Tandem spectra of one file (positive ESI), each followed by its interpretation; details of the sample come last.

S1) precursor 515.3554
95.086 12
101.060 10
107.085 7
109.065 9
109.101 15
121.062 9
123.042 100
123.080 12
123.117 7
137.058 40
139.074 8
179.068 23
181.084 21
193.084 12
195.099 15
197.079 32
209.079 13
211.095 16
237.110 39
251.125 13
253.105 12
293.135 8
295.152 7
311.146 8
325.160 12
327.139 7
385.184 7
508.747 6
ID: Low-mass fragments fit 123.117 C9H15+, 109.101 C8H13+, 109.065 C7H9O+, 107.085 C8H11+, 101.060 C5H9O2+, 95.086 C7H11+. Ranked ion formulas (unconfirmed): C26H52NaO8+, score 0.16. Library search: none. Elutes at 665 s.

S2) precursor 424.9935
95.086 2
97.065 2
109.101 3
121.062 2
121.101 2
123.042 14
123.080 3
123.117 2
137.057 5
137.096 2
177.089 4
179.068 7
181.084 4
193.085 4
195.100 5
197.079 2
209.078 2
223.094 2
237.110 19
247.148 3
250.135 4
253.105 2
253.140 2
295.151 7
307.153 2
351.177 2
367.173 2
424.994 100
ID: Low-mass fragments fit 137.096 C9H13O+, 123.117 C9H15+, 121.101 C9H13+, 109.101 C8H13+, 97.065 C6H9O+, 95.086 C7H11+. No formula scored well. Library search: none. Elutes at 665 s.

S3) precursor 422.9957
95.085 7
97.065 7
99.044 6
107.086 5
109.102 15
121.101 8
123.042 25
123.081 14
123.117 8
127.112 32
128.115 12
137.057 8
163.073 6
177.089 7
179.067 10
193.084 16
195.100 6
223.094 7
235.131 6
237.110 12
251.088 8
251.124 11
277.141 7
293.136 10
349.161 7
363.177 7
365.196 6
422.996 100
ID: Low-mass fragments fit 127.112 C8H15O+, 123.117 C9H15+, 121.101 C9H13+, 109.102 C8H13+, 107.086 C8H11+, 99.044 C5H7O2+, 97.065 C6H9O+, 95.085 C7H11+. No formula scored well. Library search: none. Elutes at 666 s.

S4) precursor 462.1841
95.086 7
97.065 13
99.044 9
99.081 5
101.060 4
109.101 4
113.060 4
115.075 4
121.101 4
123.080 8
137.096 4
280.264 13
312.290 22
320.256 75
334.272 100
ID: Low-mass fragments fit 99.044 C5H7O2+, 97.065 C6H9O+, 95.086 C7H11+. No formula scored well. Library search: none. Elutes at 670 s.

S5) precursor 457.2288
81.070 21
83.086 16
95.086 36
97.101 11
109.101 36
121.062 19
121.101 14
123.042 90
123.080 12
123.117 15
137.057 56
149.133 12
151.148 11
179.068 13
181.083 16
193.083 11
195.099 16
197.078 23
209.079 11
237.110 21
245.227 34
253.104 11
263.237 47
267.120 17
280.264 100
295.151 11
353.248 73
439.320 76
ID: Low-mass fragments fit 151.148 C11H19+, 149.133 C11H17+, 123.117 C9H15+, 121.101 C9H13+, 109.101 C8H13+, 97.101 C7H13+, 95.086 C7H11+, 83.086 C6H11+, 81.070 C6H9+. No formula scored well. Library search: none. Elutes at 670 s.

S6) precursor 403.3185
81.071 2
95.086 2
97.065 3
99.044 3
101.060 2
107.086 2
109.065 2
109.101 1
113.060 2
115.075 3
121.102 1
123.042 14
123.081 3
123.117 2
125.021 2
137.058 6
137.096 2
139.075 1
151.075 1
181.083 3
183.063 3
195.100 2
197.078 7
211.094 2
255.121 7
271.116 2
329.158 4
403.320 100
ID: Likely formula C24H44O3 ([M+Na]+, ion C24H44NaO3+). Another ion of the same compound would help confirm this. Elutes at 672 s.
Peak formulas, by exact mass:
  81.071 C6H9+
  95.086 C7H11+
  97.065 C6H9O+
  99.044 C5H7O2+
  101.060 C5H9O2+
  107.086 C8H11+
  109.065 C7H9O+
  109.101 C8H13+
  113.060 C6H9O2+
  115.075 C6H11O2+
  121.102 C9H13+
  123.042 C5H8NaO2+
  123.117 C9H15+
  125.021 C4H6NaO3+
  137.058 C6H10NaO2+
  137.096 C9H13O+
  139.075 C8H11O2+
  151.075 C9H11O2+
  181.083 C8H14NaO3+
  195.100 C9H16NaO3+
  403.320 C24H44NaO3+ precursor

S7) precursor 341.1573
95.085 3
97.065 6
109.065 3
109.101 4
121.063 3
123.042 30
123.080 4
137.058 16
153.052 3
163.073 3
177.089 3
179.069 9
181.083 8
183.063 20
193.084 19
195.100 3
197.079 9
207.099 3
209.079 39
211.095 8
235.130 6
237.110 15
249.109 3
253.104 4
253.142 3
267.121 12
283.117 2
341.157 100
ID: Likely formula C15H26O7 ([M+Na]+, ion C15H26NaO7+). Elutes at 674 s.
Peak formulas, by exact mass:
  95.085 C7H11+
  97.065 C6H9O+
  109.065 C7H9O+
  109.101 C8H13+
  121.063 C6H10NaO+
  123.042 C5H8NaO2+
  137.058 C6H10NaO2+
  153.052 C6H10NaO3+
  163.073 C8H12NaO2+
  177.089 C9H14NaO2+
  179.069 C8H12NaO3+
  181.083 C8H14NaO3+
  183.063 C7H12NaO4+
  193.084 C9H14NaO3+
  195.100 C9H16NaO3+
  197.079 C8H14NaO4+
  207.099 C10H16NaO3+
  209.079 C9H14NaO4+
  211.095 C9H16NaO4+
  235.130 C12H20NaO3+
  237.110 C11H18NaO4+
  249.109 C12H18NaO4+ (loss of C3H8O3)
  253.104 C11H18NaO5+ (loss of C4H8O2)
  267.121 C12H20NaO5+ (loss of C3H6O2)
  341.157 C15H26NaO7+ precursor

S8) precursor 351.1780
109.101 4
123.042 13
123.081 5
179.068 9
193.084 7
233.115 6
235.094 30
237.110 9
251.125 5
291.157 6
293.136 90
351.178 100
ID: Likely formula C17H28O6 ([M+Na]+, ion C17H28NaO6+). Elutes at 680 s.
Peak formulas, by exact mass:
  109.101 C8H13+
  123.042 C5H8NaO2+
  179.068 C8H12NaO3+
  193.084 C9H14NaO3+
  233.115 C12H18NaO3+
  235.094 C11H16NaO4+
  237.110 C11H18NaO4+
  251.125 C12H20NaO4+
  291.157 C15H24NaO4+ (loss of C2H4O2)
  293.136 C14H22NaO5+ (loss of C3H6O)
  351.178 C17H28NaO6+ precursor

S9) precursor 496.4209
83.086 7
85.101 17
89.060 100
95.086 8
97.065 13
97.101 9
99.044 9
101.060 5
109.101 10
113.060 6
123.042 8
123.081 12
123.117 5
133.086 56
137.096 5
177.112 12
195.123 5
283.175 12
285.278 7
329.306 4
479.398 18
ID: [M+NH4]+ of C26H54O7; a weak lead is 3,6,9,12,15,18-Hexaoxadotriacontan-1-ol, CCCCCCCCCCCCCCOCCOCCOCCOCCOCCOCCO or something close to it. Class: Organooxygen compounds. Elutes at 681 s.
Ranked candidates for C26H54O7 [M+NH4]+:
  3,6,9,12,15,18-Hexaoxadotriacontan-1-ol, CCCCCCCCCCCCCCOCCOCCOCCOCCOCCOCCO, p=0.56
  none of these, p=0.44
Peak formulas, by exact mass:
  83.086 C6H11+
  85.101 C6H13+
  95.086 C7H11+
  97.065 C6H9O+
  97.101 C7H13+
  99.044 C5H7O2+
  101.060 C5H9O2+
  109.101 C8H13+
  113.060 C6H9O2+
  123.117 C9H15+
  137.096 C9H13O+
  195.123 C8H19O5+
  283.175 C12H27O7+

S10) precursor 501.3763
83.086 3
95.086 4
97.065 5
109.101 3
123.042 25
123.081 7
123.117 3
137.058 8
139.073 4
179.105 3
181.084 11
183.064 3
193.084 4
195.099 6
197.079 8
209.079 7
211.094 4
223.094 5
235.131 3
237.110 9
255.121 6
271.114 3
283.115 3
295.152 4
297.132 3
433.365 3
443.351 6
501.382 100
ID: Low-mass fragments fit 123.117 C9H15+, 109.101 C8H13+, 97.065 C6H9O+, 95.086 C7H11+, 83.086 C6H11+. Ranked ion formulas (unconfirmed): C26H54NaO7+, score 0.10. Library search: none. Elutes at 682 s.

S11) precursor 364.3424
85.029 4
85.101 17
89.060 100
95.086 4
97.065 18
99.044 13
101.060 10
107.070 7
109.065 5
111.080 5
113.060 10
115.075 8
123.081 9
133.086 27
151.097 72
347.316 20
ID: [M+NH4]+ of C20H42O4; a weak lead is 2-[2-(2-tetradecoxyethoxy)ethoxy]ethanol, CCCCCCCCCCCCCCOCCOCCOCCO or something close to it. Elutes at 683 s.
Ranked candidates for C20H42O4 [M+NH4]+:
  2-[2-(2-tetradecoxyethoxy)ethoxy]ethanol, CCCCCCCCCCCCCCOCCOCCOCCO, p=0.58
  none of these, p=0.42
Peak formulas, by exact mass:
  85.029 C4H5O2+
  85.101 C6H13+
  95.086 C7H11+
  97.065 C6H9O+
  99.044 C5H7O2+
  101.060 C5H9O2+
  107.070 C4H11O3+
  109.065 C7H9O+
  111.080 C7H11O+
  113.060 C6H9O2+
  115.075 C6H11O2+
  151.097 C6H15O4+
  347.316 C20H43O4+ (loss of NH3)

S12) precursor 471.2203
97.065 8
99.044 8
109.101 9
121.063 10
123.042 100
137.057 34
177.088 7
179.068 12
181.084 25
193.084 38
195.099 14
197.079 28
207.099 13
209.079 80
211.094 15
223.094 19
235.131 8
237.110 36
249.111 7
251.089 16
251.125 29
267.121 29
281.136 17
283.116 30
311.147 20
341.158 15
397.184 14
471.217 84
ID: Low-mass fragments fit 109.101 C8H13+, 99.044 C5H7O2+, 97.065 C6H9O+. Ranked ion formulas (unconfirmed): C21H36NaO10+, score 0.35. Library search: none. Elutes at 687 s.

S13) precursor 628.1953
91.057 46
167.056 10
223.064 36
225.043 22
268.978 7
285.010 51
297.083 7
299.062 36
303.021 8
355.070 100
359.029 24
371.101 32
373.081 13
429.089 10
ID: Reads as siloxane background ion. Elutes at 692 s.

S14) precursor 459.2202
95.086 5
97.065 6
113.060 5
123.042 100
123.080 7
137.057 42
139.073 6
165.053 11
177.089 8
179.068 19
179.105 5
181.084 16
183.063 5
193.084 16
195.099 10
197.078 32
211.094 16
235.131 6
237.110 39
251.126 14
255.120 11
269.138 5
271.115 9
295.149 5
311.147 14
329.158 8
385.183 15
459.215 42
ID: Likely magnesium adduct ion: MgC16H38N3O8Cl+. Elutes at 698 s.

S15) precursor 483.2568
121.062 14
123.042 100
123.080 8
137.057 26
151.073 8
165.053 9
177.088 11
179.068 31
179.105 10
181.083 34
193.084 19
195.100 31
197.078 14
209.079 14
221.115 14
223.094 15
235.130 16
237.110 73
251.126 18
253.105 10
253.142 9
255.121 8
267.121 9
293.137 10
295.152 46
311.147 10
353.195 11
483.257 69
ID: Ranked ion formulas (unconfirmed): C23H40NaO9+, score 0.29. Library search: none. Elutes at 700 s.

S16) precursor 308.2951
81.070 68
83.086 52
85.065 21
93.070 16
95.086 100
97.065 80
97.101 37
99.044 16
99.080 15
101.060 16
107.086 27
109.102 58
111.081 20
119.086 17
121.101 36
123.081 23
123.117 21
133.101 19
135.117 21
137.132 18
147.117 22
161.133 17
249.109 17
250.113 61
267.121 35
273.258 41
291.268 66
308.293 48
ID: Likely formula C20H37NO ([M+H]+, ion C20H38NO+). Elutes at 702 s.
Peak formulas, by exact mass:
  81.070 C6H9+
  83.086 C6H11+
  85.065 C5H9O+
  93.070 C7H9+
  95.086 C7H11+
  97.065 C6H9O+
  97.101 C7H13+
  99.080 C6H11O+
  107.086 C8H11+
  109.102 C8H13+
  111.081 C7H11O+
  119.086 C9H11+
  121.101 C9H13+
  123.117 C9H15+
  133.101 C10H13+
  135.117 C10H15+
  137.132 C10H17+
  147.117 C11H15+
  161.133 C12H17+
  273.258 C20H33+ (loss of H2O + NH3)
  291.268 C20H35O+ (loss of NH3)
  308.293 C20H38NO+ precursor

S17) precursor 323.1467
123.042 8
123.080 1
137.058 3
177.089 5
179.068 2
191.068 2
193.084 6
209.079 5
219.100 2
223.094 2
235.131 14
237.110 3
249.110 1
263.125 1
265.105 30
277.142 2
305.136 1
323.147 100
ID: Likely formula C15H24O6 ([M+Na]+, ion C15H24NaO6+). Elutes at 712 s.
Peak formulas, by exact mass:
  123.042 C5H8NaO2+
  137.058 C6H10NaO2+
  177.089 C9H14NaO2+
  179.068 C8H12NaO3+
  191.068 C9H12NaO3+
  193.084 C9H14NaO3+
  209.079 C9H14NaO4+
  219.100 C11H16NaO3+
  223.094 C10H16NaO4+
  235.131 C12H20NaO3+ (loss of C3H4O3)
  237.110 C11H18NaO4+ (loss of C4H6O2)
  249.110 C12H18NaO4+ (loss of C3H6O2)
  263.125 C13H20NaO4+ (loss of C2H4O2)
  265.105 C12H18NaO5+ (loss of C3H6O)
  277.142 C14H22NaO4+ (loss of CH2O2)
  305.136 C15H22NaO5+ (loss of H2O)
  323.147 C15H24NaO6+ precursor

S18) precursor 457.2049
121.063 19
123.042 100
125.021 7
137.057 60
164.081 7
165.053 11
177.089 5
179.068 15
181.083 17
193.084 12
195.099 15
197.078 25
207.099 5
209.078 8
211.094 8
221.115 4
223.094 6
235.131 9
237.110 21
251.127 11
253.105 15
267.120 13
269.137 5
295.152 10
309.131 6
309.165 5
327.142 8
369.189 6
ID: Likely formula C20H34O10 ([M+Na]+, ion C20H34NaO10+). Elutes at 713 s.
Peak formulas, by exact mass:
  121.063 C6H10NaO+
  123.042 C5H8NaO2+
  125.021 C4H6NaO3+
  137.057 C6H10NaO2+
  165.053 C7H10NaO3+
  177.089 C9H14NaO2+
  179.068 C8H12NaO3+
  181.083 C8H14NaO3+
  193.084 C9H14NaO3+
  195.099 C9H16NaO3+
  197.078 C8H14NaO4+
  207.099 C10H16NaO3+
  209.078 C9H14NaO4+
  211.094 C9H16NaO4+
  221.115 C11H18NaO3+
  223.094 C10H16NaO4+
  235.131 C12H20NaO3+
  237.110 C11H18NaO4+
  253.105 C11H18NaO5+
  267.120 C12H20NaO5+
  269.137 C12H22NaO5+
  295.152 C14H24NaO5+
  309.131 C14H22NaO6+
  327.142 C14H24NaO7+
  369.189 C17H30NaO7+ (loss of C3H4O3)

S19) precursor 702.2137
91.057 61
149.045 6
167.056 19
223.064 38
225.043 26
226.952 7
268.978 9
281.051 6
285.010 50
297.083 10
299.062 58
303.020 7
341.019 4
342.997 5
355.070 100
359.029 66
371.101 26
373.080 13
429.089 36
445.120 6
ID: Reads as siloxane background ion. Elutes at 719 s.

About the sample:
Source given for the study: environmental samples
Acquired on: Q Exactive
Setting: dark incubation experiment
Material: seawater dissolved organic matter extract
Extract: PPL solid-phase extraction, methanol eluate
Time: initial
Project: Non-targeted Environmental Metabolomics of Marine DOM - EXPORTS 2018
